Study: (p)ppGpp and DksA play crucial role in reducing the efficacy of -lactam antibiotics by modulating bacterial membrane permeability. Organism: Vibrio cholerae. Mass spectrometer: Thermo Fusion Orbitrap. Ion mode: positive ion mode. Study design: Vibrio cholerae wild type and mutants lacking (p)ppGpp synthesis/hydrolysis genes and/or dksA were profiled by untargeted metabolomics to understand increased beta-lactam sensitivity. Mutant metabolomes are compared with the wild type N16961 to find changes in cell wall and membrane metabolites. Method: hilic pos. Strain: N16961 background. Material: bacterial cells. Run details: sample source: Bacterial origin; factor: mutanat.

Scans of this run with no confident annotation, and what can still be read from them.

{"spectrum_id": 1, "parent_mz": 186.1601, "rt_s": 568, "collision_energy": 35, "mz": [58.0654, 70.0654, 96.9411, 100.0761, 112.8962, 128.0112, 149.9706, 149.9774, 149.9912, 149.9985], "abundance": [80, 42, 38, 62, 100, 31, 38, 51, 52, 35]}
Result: Tentative composition C9H20N3O+. The call may need more than this one scan. Much of the strong signal is not assigned to this ion.

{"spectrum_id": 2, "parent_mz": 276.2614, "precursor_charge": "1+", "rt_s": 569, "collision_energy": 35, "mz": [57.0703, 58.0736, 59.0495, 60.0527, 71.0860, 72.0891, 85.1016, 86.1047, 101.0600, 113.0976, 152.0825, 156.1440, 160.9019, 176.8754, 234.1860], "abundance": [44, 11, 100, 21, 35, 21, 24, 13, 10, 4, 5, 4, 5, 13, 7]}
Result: C16H35O3+; most likely C16H34O3 as [M+H]+. No structure assigned. What was isolated is the M+1 isotope of that ion.

{"spectrum_id": 3, "parent_mz": 251.1853, "precursor_charge": "1+", "rt_s": 569, "collision_energy": 35, "mz": [57.0338, 59.0495, 94.9304, 112.8959, 176.8761, 204.0297, 236.0197], "abundance": [18, 100, 4, 6, 14, 5, 6], "ann": ["C3H5O+ loss of C9H22O4", "C3H7O+ loss of C9H20O4", "", "", "", "", ""]}
Result: [M+H]+ of C12H26O5; best candidate, uncertain: Tetrapropylene glycol, CC(O)COC(C)COC(C)COC(C)CO. Class: Organooxygen compounds.
Chance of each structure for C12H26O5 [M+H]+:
Tetrapropylene glycol, CC(O)COC(C)COC(C)COC(C)CO: 52%
CC(O)COC(C)COCC(C)OCC(C)O: 6%
1-[2-[2-(2-hydroxypropoxy)propoxy]propoxy]propan-2-ol, CC(O)COCC(C)OCC(C)OCC(C)O: 5%
CC(O)COCC(C)OC(C)COCC(C)O: 5%
3-[3-[3-(3-hydroxypropoxy)propoxy]propoxy]propan-1-ol, OCCCOCCCOCCCOCCCO: 5%
not listed: 27%

{"spectrum_id": 4, "parent_mz": 279.1591, "rt_s": 570, "collision_energy": 35, "mz": [57.0702, 59.0495, 60.0528, 71.0860, 85.1015, 103.0759, 104.0790, 121.0287, 121.0863, 149.0240, 201.0470, 219.0574], "abundance": [21, 41, 7, 16, 8, 27, 7, 4, 5, 100, 10, 15], "ann": ["C4H9+", "C3H7O+", "", "C5H11+", "C6H13+ loss of C10H10O4", "C5H11O2+ loss of C11H12O2", "", "C7H5O2+ loss of C9H18O2", "C5H13O3+ loss of C11H10O", "C8H5O3+ loss of C8H18O", "", ""]}
Result: C16H23O4+; most likely C16H22O4 as [M+H]+. No structure assigned. Class: Benzene and substituted derivatives. The spectrum may be mixed.
Chance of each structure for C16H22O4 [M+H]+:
Diisobutyl phthalate, CC(C)COC(=O)c1ccccc1C(=O)OCC(C)C: 16%
Octyl hydrogen phthalate, CCCCCCCCOC(=O)c1ccccc1C(=O)O: 7%
Dibutyl phthalate, CCCCOC(=O)c1ccccc1C(=O)OCCCC: 6%
not listed: 71%

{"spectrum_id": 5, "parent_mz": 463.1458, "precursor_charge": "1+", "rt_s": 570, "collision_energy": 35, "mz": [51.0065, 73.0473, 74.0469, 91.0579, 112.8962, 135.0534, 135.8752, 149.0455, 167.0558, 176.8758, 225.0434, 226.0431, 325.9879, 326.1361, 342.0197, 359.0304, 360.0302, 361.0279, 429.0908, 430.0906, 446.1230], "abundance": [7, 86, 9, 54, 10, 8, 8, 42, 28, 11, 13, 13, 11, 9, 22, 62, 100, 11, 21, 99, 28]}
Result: Likely siloxane background ion.

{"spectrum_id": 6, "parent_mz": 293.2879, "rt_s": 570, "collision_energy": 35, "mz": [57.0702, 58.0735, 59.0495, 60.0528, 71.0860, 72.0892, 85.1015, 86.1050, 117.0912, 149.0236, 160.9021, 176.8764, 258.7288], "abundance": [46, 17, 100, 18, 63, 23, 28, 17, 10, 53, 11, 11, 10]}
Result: C16H38NO3+; most likely C16H34O3 as [M+NH4]+. No structure assigned. What was isolated is the M+1 isotope of that ion.

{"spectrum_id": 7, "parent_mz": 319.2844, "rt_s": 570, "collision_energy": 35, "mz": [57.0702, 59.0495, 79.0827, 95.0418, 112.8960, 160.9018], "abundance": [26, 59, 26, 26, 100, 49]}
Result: Tentative composition C18H39O4+. This ion alone may not settle the call. Much of the strong signal is not assigned to this ion.

{"spectrum_id": 8, "parent_mz": 250.2013, "rt_s": 570, "collision_energy": 35, "mz": [51.9072, 57.0339, 59.0496, 94.9301, 115.0759, 157.1228, 176.8760], "abundance": [7, 100, 47, 8, 8, 15, 13], "ann": ["", "C3H5O+ loss of C9H23NO3", "C3H7O+ loss of C9H21NO3", "", "C6H11O2+ loss of C6H17NO2", "C9H17O2+ loss of C3H11NO2", ""]}
Result: Tentative composition C12H28NO4+.
Chance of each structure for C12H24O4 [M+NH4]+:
C=CCOCC(C)OCC(C)OCC(C)O: 31%
2-[2-(2-prop-2-enoxypropoxy)propoxy]propan-1-ol, C=CCOC(C)COC(C)COC(C)CO: 5%
not listed: 64%

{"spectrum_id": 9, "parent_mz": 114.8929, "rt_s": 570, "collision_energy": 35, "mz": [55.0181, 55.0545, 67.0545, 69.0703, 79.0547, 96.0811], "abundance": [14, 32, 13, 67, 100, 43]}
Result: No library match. No confident formula. The spectrum may be mixed.

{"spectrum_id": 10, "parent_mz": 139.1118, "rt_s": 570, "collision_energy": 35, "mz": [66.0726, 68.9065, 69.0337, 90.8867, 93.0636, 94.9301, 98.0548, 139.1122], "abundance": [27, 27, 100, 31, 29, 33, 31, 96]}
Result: C9H15O+; most likely C9H14O as [M+H]+. No structure assigned. The spectrum may be mixed.

{"spectrum_id": 11, "parent_mz": 278.2690, "precursor_charge": "1+", "rt_s": 571, "collision_energy": 35, "mz": [57.0703, 59.0496, 71.0860, 85.1017, 103.0759, 121.0865, 149.0238, 219.0577], "abundance": [37, 100, 36, 27, 75, 16, 7, 5], "ann": ["C4H9+", "C3H7O+", "C5H11+", "C6H13+ loss of C9H23NO3", "C5H11O2+ loss of C10H25NO", "C5H13O3+ loss of C10H23N", "", ""]}
Result: [M+NH4]+ of C15H32O3; a weak lead is 1-[2-(2-methoxyethoxy)ethoxy]decane, CCCCCCCCCCOCCOCCOC or something close to it.
Chance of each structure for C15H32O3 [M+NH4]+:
1-[2-(2-methoxyethoxy)ethoxy]decane, CCCCCCCCCCOCCOCCOC: 52%
2-(1-decoxypropan-2-yloxy)ethanol, CCCCCCCCCCOCC(C)OCCO: 4%
not listed: 44%

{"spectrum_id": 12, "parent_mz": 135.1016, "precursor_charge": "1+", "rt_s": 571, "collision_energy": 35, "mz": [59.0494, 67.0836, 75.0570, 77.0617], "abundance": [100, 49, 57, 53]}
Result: C6H15O3+; most likely C6H14O3 as [M+H]+. No structure assigned. Much of the strong signal is not assigned to this ion.

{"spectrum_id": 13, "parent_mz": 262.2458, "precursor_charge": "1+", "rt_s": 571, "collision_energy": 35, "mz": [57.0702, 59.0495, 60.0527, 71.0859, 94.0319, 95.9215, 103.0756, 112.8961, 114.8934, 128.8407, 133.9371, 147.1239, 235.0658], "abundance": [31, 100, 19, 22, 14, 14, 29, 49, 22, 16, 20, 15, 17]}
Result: Composition C15H33O3+; not identified further. What was isolated is the M+1 isotope of that ion.

{"spectrum_id": 14, "parent_mz": 291.2166, "rt_s": 572, "collision_energy": 35, "mz": [53.9198, 57.0338, 59.0495, 78.9233, 176.8757], "abundance": [59, 73, 100, 49, 62], "ann": ["", "C3H5O+", "C3H7O+", "", ""]}
Result: Tentative composition C15H31O5+.

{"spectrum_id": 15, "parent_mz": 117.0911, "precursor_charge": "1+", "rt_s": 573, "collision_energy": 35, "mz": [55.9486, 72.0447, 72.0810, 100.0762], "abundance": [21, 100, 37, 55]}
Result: C6H13O2+; most likely C6H12O2 as [M+H]+. No structure assigned. Much of the strong signal is not assigned to this ion.

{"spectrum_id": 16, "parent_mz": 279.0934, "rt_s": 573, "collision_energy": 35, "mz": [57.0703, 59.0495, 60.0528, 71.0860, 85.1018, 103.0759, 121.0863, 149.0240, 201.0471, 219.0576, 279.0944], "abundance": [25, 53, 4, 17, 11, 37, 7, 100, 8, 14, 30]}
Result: Tentative composition C18H16OP+. Much of the strong signal is not assigned to this ion. The spectrum may be mixed.

{"spectrum_id": 17, "parent_mz": 393.2861, "rt_s": 573, "collision_energy": 35, "mz": [57.0703, 112.8960, 176.8763, 217.9525, 220.9726, 292.2030, 293.1862, 302.1888, 376.2611], "abundance": [6, 5, 5, 6, 5, 5, 6, 8, 100], "ann": ["C4H9+", "", "", "", "", "C16H26N3O2+ loss of C5H11NO", "C16H25N2O3+ loss of C5H12N2", "", "C21H34N3O3+ loss of NH3"]}
Result: [M+NH4]+ of C21H33N3O3; a weak lead is CC(C)(C)C(=O)Nc1cc(NC(=O)C(C)(C)C)cc(NC(=O)C(C)(C)C)c1 or something close to it. Class: Benzene and substituted derivatives.
Chance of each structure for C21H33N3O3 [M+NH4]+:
CC(C)(C)C(=O)Nc1cc(NC(=O)C(C)(C)C)cc(NC(=O)C(C)(C)C)c1: 43%
not listed: 57%

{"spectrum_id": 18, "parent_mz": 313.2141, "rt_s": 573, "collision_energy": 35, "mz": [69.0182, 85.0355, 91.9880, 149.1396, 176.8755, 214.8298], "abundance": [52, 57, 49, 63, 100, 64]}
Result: Composition C16H34KO3+; not identified further. This ion alone may not settle the call. Much of the strong signal is not assigned to this ion.

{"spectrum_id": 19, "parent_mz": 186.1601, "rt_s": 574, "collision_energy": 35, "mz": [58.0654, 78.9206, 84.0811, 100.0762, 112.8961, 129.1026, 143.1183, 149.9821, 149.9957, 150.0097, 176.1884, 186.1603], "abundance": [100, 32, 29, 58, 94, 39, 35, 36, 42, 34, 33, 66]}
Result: Composition C9H20N3O+; not identified further. A better scan would help confirm this.
